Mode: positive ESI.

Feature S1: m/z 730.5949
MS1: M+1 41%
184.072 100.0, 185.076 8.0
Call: [M+H]+ of SM 36:2;O2, C41H81N2O6P. The selected precursor is its M+1 isotope peak. Estimated probability 0.93. RT = 659 s Collision energy 27.

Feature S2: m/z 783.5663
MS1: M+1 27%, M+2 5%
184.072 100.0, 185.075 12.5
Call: Best ion formula, uncertain: C43H80N2O8P+. Another ion of the same compound would help confirm this. Estimated probability 0.70. RT = 626 s Collision energy 27.
Peaks: m/z 184.072 C5H15NO4P+

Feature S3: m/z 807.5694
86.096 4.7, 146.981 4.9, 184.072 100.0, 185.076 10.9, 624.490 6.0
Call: Probably PC 38:6, C46H80NO8P, as [M+H]+. The selected precursor is its M+1 isotope peak. Estimated probability 0.70. RT = 629 s Collision energy 27.

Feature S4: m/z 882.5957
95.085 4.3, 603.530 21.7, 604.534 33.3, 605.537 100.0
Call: Probably PI 36:2, C45H83O13P, as [M+NH4]+. The selected precursor is its M+2 isotope peak. Estimated probability 0.72. RT = 641 s Collision energy 27.

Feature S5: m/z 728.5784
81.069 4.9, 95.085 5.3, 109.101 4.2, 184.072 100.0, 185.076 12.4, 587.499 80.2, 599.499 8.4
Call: [M+H]+ of SM 36:3;O2, C41H79N2O6P. The selected precursor is its M+1 isotope peak. Estimated probability 0.92. RT = 635 s Collision energy 27.

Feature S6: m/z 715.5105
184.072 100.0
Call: Composition C39H73NO8P+; not identified further. The selected precursor is its M+1 isotope peak. Estimated probability 0.97. The spectrum may be mixed. RT = 660 s Collision energy 27.

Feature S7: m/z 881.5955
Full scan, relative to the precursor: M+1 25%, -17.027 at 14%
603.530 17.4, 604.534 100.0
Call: [M+NH4]+ of PI 36:2, C45H83O13P. The selected precursor is its M+1 isotope peak. Estimated probability 0.91. RT = 639 s Collision energy 27.

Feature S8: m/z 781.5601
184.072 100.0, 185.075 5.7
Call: Probably PC 36:5, C44H78NO8P, as [M+H]+. The selected precursor is its M+1 isotope peak. Estimated probability 0.80. RT = 630 s Collision energy 27.

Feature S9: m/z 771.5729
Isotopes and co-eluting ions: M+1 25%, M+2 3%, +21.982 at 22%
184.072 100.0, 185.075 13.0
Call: Composition C43H81NO8P+; not identified further. The selected precursor is its M+1 isotope peak. Estimated probability 0.97. RT = 647 s Collision energy 27.

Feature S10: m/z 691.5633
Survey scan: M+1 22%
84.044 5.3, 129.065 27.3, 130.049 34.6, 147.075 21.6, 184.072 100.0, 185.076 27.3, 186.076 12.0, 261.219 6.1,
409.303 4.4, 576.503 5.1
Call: Small ions: 147.075 C5H11N2O3+, 130.049 C5H8NO3+, 129.065 C5H9N2O2+, 84.044 C4H6NO+. RT = 630 s Collision energy 27.

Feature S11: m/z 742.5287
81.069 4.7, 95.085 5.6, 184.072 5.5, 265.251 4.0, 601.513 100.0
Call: Best ion formula, uncertain: C41H75NO8P+. The selected precursor is its M+2 isotope peak. Estimated probability 0.54. RT = 653 s Collision energy 27.

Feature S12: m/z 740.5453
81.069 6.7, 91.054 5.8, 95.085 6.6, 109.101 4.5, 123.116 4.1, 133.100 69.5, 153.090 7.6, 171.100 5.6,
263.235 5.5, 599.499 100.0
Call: Ranked ion formulas (unconfirmed): C45H74NO7+ 0.37; C38H79NO10P+ 0.26. Small ions: 133.100 C10H13+, 95.085 C7H11+, 91.054 C7H7+, 81.069 C6H9+. The spectrum may be mixed. RT = 672 s Collision energy 27.

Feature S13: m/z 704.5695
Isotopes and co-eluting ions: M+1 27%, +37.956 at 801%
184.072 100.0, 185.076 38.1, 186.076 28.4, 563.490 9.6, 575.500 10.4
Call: Best ion formula, uncertain: C38H79N3O6P+. Another ion of the same compound would help confirm this. Estimated probability 0.75. RT = 636 s Collision energy 27.
Peaks: m/z 184.072 C5H15NO4P+

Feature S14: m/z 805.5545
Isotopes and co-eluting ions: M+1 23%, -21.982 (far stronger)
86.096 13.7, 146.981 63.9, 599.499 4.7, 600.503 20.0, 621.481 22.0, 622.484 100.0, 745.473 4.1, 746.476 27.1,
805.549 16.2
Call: Probably PC 36:4, C44H80NO8P, as [M+Na]+. The selected precursor is its M+1 isotope peak. Estimated probability 0.89. RT = 642 s Collision energy 27.

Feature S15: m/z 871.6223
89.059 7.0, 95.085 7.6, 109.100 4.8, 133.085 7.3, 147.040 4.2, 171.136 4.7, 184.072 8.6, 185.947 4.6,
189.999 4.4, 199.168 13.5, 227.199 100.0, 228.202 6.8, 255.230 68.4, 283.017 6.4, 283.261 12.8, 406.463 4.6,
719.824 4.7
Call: Small ions: 95.085 C7H11+, 89.059 C4H9O2+. RT = 631 s Collision energy 27.

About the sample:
Organism or sample type: Helicoverpa armigera
MS platform: Thermo Fusion Tribrid Orbitrap
Run details: medium: artificial diet; time: late response (48 h); method: positive mode; treatment: artificial diet with rCanPI-7 protease inhibitor; material: whole larvae; chromatography: Reversed phase; ACQUITY UPLC HSS T3 (100 x 2.1mm,1.8um)
Title: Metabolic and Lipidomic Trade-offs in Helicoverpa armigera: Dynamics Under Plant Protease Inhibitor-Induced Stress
